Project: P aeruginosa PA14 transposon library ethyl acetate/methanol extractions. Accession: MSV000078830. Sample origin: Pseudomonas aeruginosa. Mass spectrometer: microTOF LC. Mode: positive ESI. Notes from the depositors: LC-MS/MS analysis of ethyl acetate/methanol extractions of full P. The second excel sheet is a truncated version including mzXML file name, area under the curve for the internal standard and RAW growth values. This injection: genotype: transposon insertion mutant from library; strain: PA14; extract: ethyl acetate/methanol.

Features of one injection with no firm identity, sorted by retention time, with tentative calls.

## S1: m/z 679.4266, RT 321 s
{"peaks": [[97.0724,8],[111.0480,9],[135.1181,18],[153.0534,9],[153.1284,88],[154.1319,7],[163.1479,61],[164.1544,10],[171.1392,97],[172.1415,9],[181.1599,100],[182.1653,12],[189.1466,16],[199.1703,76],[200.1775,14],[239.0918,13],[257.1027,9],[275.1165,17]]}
Tentatively CCCCCCCCCC(CC(=O)OC(CCCCCCC)CC(=O)O)OC1OC(C)C(O)C(O)C1OC1OC(C)C(O)C(O)C1O or a related isomer (C34H62O13, [M+H]+). Likely class: Fatty Acyls.
Ranked candidates for C34H62O13 [M+H]+: CCCCCCCCCC(CC(=O)OC(CCCCCCC)CC(=O)O)OC1OC(C)C(O)C(O)C1OC1OC(C)C(O)C(O)C1O, p=0.18 | CCCCCCCCCC(CC(=O)O)OC(=O)CC(CCCCCCC)OC1OC(C)C(O)C(O)C1OC1OC(C)C(O)C(O)C1O, p=0.14 | other, p=0.68

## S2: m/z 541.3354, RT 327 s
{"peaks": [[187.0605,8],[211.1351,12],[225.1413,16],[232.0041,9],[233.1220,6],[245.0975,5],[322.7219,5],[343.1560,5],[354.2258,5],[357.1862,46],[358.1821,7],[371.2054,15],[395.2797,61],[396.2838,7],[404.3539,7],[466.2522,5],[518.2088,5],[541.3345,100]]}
Neutral losses: C6H10O4 to 395.2797. Best ion formula, uncertain: C27H50NaO9+.
Ranked candidates for C27H50O9 [M+Na]+: CCCCCCCC(COC1OC(C)C(O)C(O)C1O)CC(=O)OC(CCCCCCC)CC(=O)O, p=0.10 | other, p=0.90

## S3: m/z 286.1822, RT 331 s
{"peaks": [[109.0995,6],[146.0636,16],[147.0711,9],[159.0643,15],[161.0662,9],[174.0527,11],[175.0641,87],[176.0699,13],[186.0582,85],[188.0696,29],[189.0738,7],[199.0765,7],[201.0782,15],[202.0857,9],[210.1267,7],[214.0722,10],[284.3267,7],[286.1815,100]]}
Likely calcium adduct ion: CaC15H29NNa+.

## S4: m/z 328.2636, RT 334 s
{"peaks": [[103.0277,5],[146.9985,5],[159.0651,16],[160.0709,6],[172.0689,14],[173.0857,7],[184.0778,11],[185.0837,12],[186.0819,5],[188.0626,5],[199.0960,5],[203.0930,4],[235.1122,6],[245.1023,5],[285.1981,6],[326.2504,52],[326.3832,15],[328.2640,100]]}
Best ion formula, uncertain: C22H34NO+. A better scan would help confirm this.

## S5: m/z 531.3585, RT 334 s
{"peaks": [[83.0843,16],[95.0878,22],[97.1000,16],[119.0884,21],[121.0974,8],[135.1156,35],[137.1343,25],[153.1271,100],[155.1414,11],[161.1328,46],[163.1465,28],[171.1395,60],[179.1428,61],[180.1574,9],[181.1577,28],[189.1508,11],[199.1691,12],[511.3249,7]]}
Likely formula C28H50O9 ([M+H]+, ion C28H51O9+). Likely class: Fatty Acyls.
Ranked candidates for C28H50O9 [M+H]+: CCCCCCC=CCC(CC(=O)OC(CCCCCCC)CC(=O)O)OC1OC(C)C(O)C(O)C1O, p=0.30 | CCCCCCC=CCC(CC(=O)O)OC(=O)CC(CCCCCCC)OC1OC(C)C(O)C(O)C1O (in silico), p=0.05 | other, p=0.65

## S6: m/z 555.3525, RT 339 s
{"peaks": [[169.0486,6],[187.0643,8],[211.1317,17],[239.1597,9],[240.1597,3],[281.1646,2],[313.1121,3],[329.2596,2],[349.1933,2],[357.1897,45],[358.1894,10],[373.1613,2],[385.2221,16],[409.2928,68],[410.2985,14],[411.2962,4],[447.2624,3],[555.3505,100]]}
Neutral losses: C6H10O4 to 409.2928. Tentatively CCCCCCCCCC(CC(=O)O)OC(=O)CC(CCCCCCC)OC1OC(C)C(O)C(O)C1O or a related isomer (C28H52O9, [M+Na]+). Likely class: Fatty Acyls.
Ranked candidates for C28H52O9 [M+Na]+: CCCCCCCCCC(CC(=O)O)OC(=O)CC(CCCCCCC)OC1OC(C)C(O)C(O)C1O, p=0.41 | CCCCCCCCCC(CC(=O)OC(CCCCCCC)CC(=O)O)OC1OC(C)C(O)C(O)C1O, p=0.14 | other, p=0.45

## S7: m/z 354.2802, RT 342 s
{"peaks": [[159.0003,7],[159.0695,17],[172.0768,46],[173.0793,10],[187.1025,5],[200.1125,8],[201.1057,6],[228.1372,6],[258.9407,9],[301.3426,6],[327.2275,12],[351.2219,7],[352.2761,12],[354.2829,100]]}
Best ion formula, uncertain: C24H36NO+.

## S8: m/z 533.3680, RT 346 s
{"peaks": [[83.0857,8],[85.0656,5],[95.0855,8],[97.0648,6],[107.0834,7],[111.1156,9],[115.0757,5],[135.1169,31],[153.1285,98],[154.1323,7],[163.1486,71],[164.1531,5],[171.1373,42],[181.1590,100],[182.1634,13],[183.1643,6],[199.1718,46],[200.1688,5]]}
Fragment formulas: 181.1590 C12H21O+, 153.1285 C10H17O+. Tentatively CCCCCCCCCC(CC(=O)OC(CCCCCCC)CC(=O)O)OC1OC(C)C(O)C(O)C1O or a related isomer (C28H52O9, [M+H]+). Likely class: Fatty Acyls.
Ranked candidates for C28H52O9 [M+H]+: CCCCCCCCCC(CC(=O)OC(CCCCCCC)CC(=O)O)OC1OC(C)C(O)C(O)C1O, p=0.26 | CCCCCCCCCC(CC(=O)O)OC(=O)CC(CCCCCCC)OC1OC(C)C(O)C(O)C1O, p=0.18 | other, p=0.56

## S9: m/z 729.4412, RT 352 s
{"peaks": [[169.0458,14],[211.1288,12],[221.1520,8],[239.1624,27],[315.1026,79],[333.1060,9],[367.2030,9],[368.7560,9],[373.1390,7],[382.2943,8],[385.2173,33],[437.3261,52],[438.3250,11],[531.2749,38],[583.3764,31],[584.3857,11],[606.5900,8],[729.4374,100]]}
Neutral losses: C6H10O4 to 583.3764. Likely formula C36H66O13 ([M+Na]+, ion C36H66NaO13+).
Ranked candidates for C36H66O13 [M+Na]+: CCCCCCCCCC(CC(=O)O)OC(=O)CC(CCCCCCCCC)OC1OC(C)C(O)C(O)C1OC1OC(C)C(O)C(O)C1O, p=0.48 | other, p=0.52

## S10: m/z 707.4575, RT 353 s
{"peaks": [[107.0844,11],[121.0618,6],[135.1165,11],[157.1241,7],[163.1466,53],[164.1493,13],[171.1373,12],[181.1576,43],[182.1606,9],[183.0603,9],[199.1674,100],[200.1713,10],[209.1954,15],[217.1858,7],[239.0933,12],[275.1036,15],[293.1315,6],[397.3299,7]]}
Fragment formulas: 275.1036 C19H15O2+, 199.1674 C12H23O2+, 181.1576 C12H21O+, 163.1466 C12H19+. Best ion formula, uncertain: C36H67O13+.
Ranked candidates for C36H66O13 [M+H]+: CCCCCCCCCC(CC(=O)O)OC(=O)CC(CCCCCCCCC)OC1OC(C)C(O)C(O)C1OC1OC(C)C(O)C(O)C1O, p=0.15 | other, p=0.85

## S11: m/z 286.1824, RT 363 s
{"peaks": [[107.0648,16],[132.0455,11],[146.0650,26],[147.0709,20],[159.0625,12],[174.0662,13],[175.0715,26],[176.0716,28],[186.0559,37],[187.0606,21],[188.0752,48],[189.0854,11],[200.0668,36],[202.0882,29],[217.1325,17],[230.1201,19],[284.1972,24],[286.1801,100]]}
Neutral losses: C4H8 to 230.1201. Best ion formula, uncertain: C18H24NO2+. A better scan would help confirm this.

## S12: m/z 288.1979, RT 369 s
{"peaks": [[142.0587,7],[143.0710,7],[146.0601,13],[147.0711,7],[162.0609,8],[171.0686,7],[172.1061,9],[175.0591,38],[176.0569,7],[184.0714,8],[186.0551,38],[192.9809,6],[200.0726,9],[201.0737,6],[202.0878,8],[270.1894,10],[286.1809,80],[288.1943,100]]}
Best ion formula, uncertain: C18H26NO2+.

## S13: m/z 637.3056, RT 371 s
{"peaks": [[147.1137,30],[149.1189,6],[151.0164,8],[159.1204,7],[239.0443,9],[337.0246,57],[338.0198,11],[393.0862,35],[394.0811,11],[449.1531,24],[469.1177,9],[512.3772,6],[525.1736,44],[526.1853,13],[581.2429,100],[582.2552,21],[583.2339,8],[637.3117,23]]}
Neutral losses: C4H8 to 581.2429. Best ion formula, uncertain: C33H51O8P2+.
Ranked candidates for C33H50O8P2 [M+H]+: CC(C)(C)c1ccc(OP2(=O)OCC3(CO2)COP(=O)(Oc2ccc(C(C)(C)C)cc2C(C)(C)C)OC3)c(C(C)(C)C)c1, p=0.47 | other, p=0.53

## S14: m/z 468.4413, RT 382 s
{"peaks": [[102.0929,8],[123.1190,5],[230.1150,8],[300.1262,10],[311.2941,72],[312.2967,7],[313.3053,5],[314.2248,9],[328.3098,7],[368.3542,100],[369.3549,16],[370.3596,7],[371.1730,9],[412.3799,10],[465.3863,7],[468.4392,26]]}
Peaks explained: 412.3799 C25H50NO3+, 368.3542 C23H46NO2+, 311.2941 C20H39O2+. Tentatively CCCCCCCCCCCCCCCCCC(=O)OCCN1C(C)(C)CC(O)CC1(C)C or a related isomer (C29H57NO3, [M+H]+). Likely class: Fatty Acyls.
Ranked candidates for C29H57NO3 [M+H]+: CCCCCCCCCCCCCCCCCC(=O)OCCN1C(C)(C)CC(O)CC1(C)C, p=0.60 | other, p=0.40

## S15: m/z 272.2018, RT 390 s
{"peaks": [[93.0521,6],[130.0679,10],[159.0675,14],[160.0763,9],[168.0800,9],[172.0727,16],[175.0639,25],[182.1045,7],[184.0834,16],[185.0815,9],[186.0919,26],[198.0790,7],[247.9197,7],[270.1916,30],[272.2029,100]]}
Likely formula C18H25NO ([M+H]+, ion C18H26NO+).
